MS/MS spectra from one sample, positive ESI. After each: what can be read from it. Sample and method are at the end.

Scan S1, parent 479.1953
BIG PEAKS:
117.0100 127.0155 [C2H8O4P+] 147.0207 [C5H8O3P+] 273.0290 [C7H15O7P2+]
MID-SIZE PEAKS:
179.0469 [C6H12O4P+] 209.0574 [C7H14O5P+] 227.0681 243.0184 [C6H13O6P2+] 353.1880 [C19H30O4P+] 479.1957 [precursor]
Annotation: Ion C21H37O8P2+, likely [M+H]+ of C21H36O8P2; structure open. Estimated probability 0.81. tR 393 s.
Possible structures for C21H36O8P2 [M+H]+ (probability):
  COP(=O)(OC)OCC1(CO)COP(Oc2ccc(C(C)(C)C)cc2C(C)(C)C)OC1 (in silico), p=0.13
  none of these, p=0.87

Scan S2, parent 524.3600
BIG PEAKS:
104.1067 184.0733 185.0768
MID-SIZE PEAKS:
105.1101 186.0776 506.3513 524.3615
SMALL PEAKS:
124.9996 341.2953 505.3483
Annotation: Tentative composition C26H53NO7P+. The selected precursor is its M+2 isotope peak. Estimated probability 0.75. tR 462 s.

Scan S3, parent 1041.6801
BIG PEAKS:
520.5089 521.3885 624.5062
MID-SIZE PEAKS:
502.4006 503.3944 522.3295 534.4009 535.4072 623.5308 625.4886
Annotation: Tentative composition C52H101N2O14P2+. The selected precursor is its M+2 isotope peak. tR 408 s.

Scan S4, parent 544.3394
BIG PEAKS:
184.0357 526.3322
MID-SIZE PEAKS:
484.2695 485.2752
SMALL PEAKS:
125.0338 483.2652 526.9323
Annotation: Composition C28H51NO7P+; not identified further. This scan alone may not settle the call. tR 393 s.

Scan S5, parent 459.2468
BIG PEAKS:
146.9817 [C2H5NaO4P+] 313.2736 [C19H37O3+] 459.2482 [precursor]
MID-SIZE PEAKS:
415.2219 [C19H37NaO6P+ (loss of C2H4O)]
SMALL PEAKS:
176.9923 257.2482
Annotation: Tentatively C=COP(=O)(O)OCC(O)COC(=O)CCCCCCCCCCCCCCC or a related isomer (C21H41O7P, [M+Na]+). Estimated probability 0.51. tR 452 s.
Possible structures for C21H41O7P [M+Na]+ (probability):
  C=COP(=O)(O)OCC(O)COC(=O)CCCCCCCCCCCCCCC, p=0.25
  CCCCCCCCCCCCCCCC(=O)OCC(O)COP1(=O)OCCO1 (in silico), p=0.10
  none of these, p=0.65

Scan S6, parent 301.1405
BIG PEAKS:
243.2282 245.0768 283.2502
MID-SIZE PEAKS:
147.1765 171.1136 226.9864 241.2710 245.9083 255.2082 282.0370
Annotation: Composition C16H22NaO4+; not identified further. This ion alone may not settle the call. tR 422 s.

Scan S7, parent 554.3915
BIG PEAKS:
104.1068 [C5H14NO+] 184.0728 [C5H15NO4P+] 255.2333 495.2782 496.3391 [C24H51NO7P+ (loss of C2H6N2)]
MID-SIZE PEAKS:
164.1368 190.8167 410.3381 468.3853 505.7784
Annotation: Tentative composition C26H57N3O7P+. This scan alone may not settle the call. Estimated probability 0.71. tR 455 s.

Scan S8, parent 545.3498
BIG PEAKS:
184.0733 [C5H15NO4P+]
MID-SIZE PEAKS:
102.0677 133.0855 177.1116 185.0768 345.1390
SMALL PEAKS:
104.1067 [C5H14NO+] 124.0823 467.7633 502.1681
Annotation: Tentative composition C31H50N2O4P+. This ion alone may not settle the call. Estimated probability 0.58. tR 379 s.

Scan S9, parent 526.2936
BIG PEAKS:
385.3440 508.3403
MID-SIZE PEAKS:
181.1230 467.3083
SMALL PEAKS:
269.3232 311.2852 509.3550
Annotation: Tentative composition C27H45NO7P+. This scan alone may not settle the call. Some main peaks are unassigned, so the spectrum may be mixed. tR 399 s.

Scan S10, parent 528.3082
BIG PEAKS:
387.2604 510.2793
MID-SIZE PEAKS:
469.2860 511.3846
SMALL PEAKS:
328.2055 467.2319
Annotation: Composition C27H47NO7P+; not identified further. This scan alone may not settle the call. Some main peaks are unassigned, so the spectrum may be mixed. tR 427 s.

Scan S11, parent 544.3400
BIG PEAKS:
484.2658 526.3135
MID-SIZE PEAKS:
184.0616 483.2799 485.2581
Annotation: Tentative composition C28H51NO7P+. This scan alone may not settle the call. Some main peaks are unassigned, so the spectrum may be mixed. tR 412 s.

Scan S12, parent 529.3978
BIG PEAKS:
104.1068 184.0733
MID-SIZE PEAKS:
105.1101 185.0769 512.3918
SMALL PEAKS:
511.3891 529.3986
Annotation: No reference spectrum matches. Ranked ion formulas (unconfirmed): C32H53N2O4+ 0.35; C25H58N2O7P+ 0.14. Small ions: 104.1068 C5H14NO+. Possible markers: 104.1068 (choline). tR 466 s.

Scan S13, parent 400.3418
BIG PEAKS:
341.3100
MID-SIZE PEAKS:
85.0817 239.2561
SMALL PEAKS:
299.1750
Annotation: Composition C23H46NO4+; not identified further. Some main peaks are unassigned, so the spectrum may be mixed. tR 426 s.

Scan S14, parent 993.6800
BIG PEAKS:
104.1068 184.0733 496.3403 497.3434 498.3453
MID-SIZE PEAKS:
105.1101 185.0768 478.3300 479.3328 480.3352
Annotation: Tentative composition C48H101N2O14P2+. The selected precursor is its M+2 isotope peak. Estimated probability 0.60. tR 447 s.

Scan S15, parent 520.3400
BIG PEAKS:
104.1068 [C5H14NO+] 146.9818 184.0733 [C5H15NO4P+] 461.2542
MID-SIZE PEAKS:
313.2737 [C19H37O3+] 314.2773 315.2799 460.2519 502.3296 [C26H49NO6P+ (loss of H2O)] 520.3367 [precursor]
Annotation: A weak lead: LPC 18:2, C26H50NO7P, [M+H]+. Estimated probability 0.52. tR 432 s.

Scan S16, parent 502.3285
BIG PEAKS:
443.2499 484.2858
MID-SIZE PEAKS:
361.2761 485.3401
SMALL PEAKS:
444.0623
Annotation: Tentative composition C26H49NO6P+. This scan alone may not settle the call. tR 408 s.

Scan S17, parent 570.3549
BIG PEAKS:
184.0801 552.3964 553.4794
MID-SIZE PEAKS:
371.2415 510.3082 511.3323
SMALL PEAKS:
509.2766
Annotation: Tentative composition C30H53NO7P+. This scan alone may not settle the call. Some main peaks are unassigned, so the spectrum may be mixed. tR 421 s.

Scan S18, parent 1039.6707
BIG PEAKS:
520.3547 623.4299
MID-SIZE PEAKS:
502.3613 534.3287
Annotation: Tentative composition C52H101N2O14P2+. This scan alone may not settle the call. Some main peaks are unassigned, so the spectrum may be mixed. tR 406 s.

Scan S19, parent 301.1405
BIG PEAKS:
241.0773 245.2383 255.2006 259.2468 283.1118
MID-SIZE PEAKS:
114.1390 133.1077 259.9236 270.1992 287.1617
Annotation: Composition C16H22NaO4+; not identified further. This ion alone may not settle the call. tR 379 s.

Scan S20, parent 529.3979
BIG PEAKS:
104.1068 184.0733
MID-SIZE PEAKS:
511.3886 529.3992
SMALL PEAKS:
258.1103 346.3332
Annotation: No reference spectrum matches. Ranked ion formulas (unconfirmed): C32H53N2O4+ 0.66. Top candidate: [M+H]+ of C32H52N2O4. If C32H53N2O4+: main product ions: 511.3886 C32H51N2O3+, 104.1068 C5H14NO+. Mass differences fit H2O to 511.3886. tR 469 s.

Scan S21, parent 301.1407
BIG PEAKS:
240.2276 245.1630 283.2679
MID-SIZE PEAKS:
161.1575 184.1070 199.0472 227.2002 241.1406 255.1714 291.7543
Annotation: Composition C16H22NaO4+; not identified further. This ion alone may not settle the call. tR 399 s.

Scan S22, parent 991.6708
BIG PEAKS:
496.3905 [C29H55NO3P+] 599.4485 [C29H63N2O10+]
MID-SIZE PEAKS:
478.3931 497.2370 510.3797 [C29H52NO6+]
SMALL PEAKS:
600.4321
Annotation: Composition C48H101N2O14P2+; not identified further. This scan alone may not settle the call. Estimated probability 0.95. tR 445 s.

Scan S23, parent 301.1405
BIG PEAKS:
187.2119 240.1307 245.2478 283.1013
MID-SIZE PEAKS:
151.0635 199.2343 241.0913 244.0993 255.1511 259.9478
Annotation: Composition C16H22NaO4+; not identified further. This ion alone may not settle the call. tR 432 s.

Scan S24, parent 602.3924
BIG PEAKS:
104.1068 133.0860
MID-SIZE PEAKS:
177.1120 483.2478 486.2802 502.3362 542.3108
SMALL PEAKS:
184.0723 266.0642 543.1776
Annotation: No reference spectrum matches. No formula scored well. Small ions: 133.0860 C6H13O3+, 104.1068 C5H14NO+. Possible markers: 133.0860 (polyethylene glycol unit), 104.1068 (choline). tR 403 s.

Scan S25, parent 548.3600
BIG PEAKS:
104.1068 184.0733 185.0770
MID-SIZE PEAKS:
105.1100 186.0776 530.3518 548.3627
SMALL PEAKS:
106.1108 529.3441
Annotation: Tentative composition C28H53NO7P+. The selected precursor is its M+2 isotope peak. Estimated probability 0.54. tR 435 s.

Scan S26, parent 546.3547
BIG PEAKS:
184.0958 [C9H14NO3+] 528.3746
MID-SIZE PEAKS:
527.6048 529.3479
SMALL PEAKS:
433.1911 434.2278 485.2034
Annotation: A weak lead: LPC 20:3, C28H52NO7P, [M+H]+. This scan alone may not settle the call. Estimated probability 0.63. tR 418 s.

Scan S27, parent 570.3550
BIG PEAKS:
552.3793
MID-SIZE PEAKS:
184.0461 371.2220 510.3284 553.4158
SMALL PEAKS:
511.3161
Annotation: Composition C30H53NO7P+; not identified further. This scan alone may not settle the call. Some main peaks are unassigned, so the spectrum may be mixed. tR 434 s.

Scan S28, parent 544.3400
BIG PEAKS:
104.1069 [C5H14NO+] 184.0735 [C5H15NO4P+] 484.2523
MID-SIZE PEAKS:
105.1102 146.9819 483.2492 485.2545 526.3301 [C28H49NO6P+ (loss of H2O)] 544.3393 [precursor]
SMALL PEAKS:
258.1108
Annotation: Likely the lipid LPC 20:4 (C28H50NO7P, [M+H]+). Estimated probability 0.75. tR 412 s.

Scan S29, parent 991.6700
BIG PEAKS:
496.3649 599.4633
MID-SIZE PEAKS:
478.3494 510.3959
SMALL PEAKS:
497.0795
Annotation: Composition C48H101N2O14P2+; not identified further. This scan alone may not settle the call. Estimated probability 0.97. tR 454 s.

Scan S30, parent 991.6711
BIG PEAKS:
496.3367
MID-SIZE PEAKS:
478.3480 [C35H44N+] 510.3725 [C36H48NO+] 679.4631
Annotation: A weak lead: LPC 16:0, C24H50NO7P, [2M+H]+. This ion alone may not settle the call. Estimated probability 0.54. tR 434 s.

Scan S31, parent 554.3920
BIG PEAKS:
104.1069 [C5H14NO+] 133.0862 184.0724 255.2316 [C16H31O2+]
MID-SIZE PEAKS:
177.9944 188.1444 341.9887 370.3079 476.1012 538.8008
Annotation: Tentative composition C26H57N3O7P+. This scan alone may not settle the call. Estimated probability 0.69. tR 435 s.

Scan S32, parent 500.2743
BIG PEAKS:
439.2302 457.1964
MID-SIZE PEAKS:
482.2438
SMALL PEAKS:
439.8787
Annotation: Composition C23H44NNaO7P+; not identified further. This scan alone may not settle the call. Some main peaks are unassigned, so the spectrum may be mixed. tR 420 s.

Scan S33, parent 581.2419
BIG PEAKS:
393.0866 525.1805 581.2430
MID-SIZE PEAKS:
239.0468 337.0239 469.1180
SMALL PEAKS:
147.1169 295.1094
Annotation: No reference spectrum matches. Ranked ion formulas (unconfirmed): C29H43O8P2+ 0.27. Mass differences fit C4H8 to 525.1805. Small ions: 147.1169 C11H15+. tR 470 s.

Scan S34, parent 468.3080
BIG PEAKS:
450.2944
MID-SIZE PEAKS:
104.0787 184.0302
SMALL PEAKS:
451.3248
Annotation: Composition C22H47NO7P+; not identified further. This scan alone may not settle the call. tR 378 s.

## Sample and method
Acquired on: LTQ Velos ETD
Sample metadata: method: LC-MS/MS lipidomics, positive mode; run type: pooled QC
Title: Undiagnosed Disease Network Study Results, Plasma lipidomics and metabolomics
